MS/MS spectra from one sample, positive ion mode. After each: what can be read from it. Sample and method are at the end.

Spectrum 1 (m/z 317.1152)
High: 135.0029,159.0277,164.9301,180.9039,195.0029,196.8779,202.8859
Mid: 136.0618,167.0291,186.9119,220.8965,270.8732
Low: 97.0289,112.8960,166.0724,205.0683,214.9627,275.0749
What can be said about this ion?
Composition C16H22KO4+; not identified further. This ion alone may not settle the call. Some main peaks are unassigned, so the spectrum may be mixed. It comes off at 3.5 min.

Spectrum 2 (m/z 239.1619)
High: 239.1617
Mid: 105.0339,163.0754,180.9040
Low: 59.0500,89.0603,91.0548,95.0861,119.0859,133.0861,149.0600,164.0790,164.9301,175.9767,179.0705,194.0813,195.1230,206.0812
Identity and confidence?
Ion C12H24NaO3+, likely [M+Na]+ of C12H24O3; structure open. It comes off at 3.6 min.

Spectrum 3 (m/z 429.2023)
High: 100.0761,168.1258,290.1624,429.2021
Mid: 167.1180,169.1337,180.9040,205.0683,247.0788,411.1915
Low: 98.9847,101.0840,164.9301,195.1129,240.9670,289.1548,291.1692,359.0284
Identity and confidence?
Candidate ion formulas, none certain: C23H29N2O6+, score 0.77. If right, neutral C23H28N2O6, [M+H]+. Under C23H29N2O6+: fragment formulas: 411.1915 C23H27N2O5+, 289.1548 C16H21N2O3+, 195.1129 C10H15N2O2+, 169.1337 C9H17N2O+, 167.1180 C9H15N2O+, 100.0761 C5H10NO+. It comes off at 3.5 min.

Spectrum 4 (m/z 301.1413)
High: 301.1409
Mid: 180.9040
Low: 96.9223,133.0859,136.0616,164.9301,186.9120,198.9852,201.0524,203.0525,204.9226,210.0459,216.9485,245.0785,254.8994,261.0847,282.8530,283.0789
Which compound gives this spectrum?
Tentative composition C16H22NaO4+. This ion alone may not settle the call. It comes off at 3.5 min.

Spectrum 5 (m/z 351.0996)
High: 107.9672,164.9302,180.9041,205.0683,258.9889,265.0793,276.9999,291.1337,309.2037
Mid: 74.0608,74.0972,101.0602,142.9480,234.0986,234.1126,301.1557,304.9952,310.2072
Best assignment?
Fragments with one fitting formula: 101.0602 C5H9O2+, 74.0972 C4H12N+, 74.0608 C3H8NO+. It comes off at 3.5 min.

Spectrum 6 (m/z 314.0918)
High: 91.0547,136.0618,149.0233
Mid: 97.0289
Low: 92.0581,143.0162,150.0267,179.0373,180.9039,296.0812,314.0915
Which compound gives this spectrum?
Tentatively 5'-Deoxy-5'-(methylsulfinyl)adenosine, C[S+]([O-])CC1OC(n2cnc3c(N)ncnc32)C(O)C1O (C11H15N5O4S, [M+H]+). It comes off at 3.4 min.
Candidates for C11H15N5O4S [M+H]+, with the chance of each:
5'-Deoxy-5'-(methylsulfinyl)adenosine, C[S+]([O-])CC1OC(n2cnc3c(N)ncnc32)C(O)C1O, p=61%
none of these, p=39%
Fragment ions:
m/z 91.0547 C7H7+
m/z 97.0289 C5H5O2+
m/z 149.0233 C8H5O3+
m/z 296.0812 C11H14N5O3S+
m/z 314.0915 precursor

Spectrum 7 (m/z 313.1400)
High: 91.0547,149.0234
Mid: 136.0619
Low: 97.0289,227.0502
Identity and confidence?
Fragments with one fitting formula: 149.0234 C8H5O3+, 136.0619 C5H6N5+, 91.0547 C7H7+. Commonly read as 149.0234 (phthalate), 91.0547 (benzyl or tropylium), though other structures fit. Candidate ion formulas, none certain: C14H21N2O6+, score 0.27. It comes off at 3.5 min.

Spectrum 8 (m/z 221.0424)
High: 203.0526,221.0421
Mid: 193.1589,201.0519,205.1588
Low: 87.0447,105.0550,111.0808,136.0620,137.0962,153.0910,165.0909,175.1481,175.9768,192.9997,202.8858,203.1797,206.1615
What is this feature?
Fragments with one fitting formula: 87.0447 C4H7O2+. It comes off at 3.5 min.

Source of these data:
Organism or sample type: Aspergillus nidulans
Mass spectrometer: Q Exactive
Preparation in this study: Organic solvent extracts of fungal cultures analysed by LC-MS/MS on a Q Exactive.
Strain: FGSC A4
Genotype: rpdA knockdown
Extract: organic solvent extract
Project: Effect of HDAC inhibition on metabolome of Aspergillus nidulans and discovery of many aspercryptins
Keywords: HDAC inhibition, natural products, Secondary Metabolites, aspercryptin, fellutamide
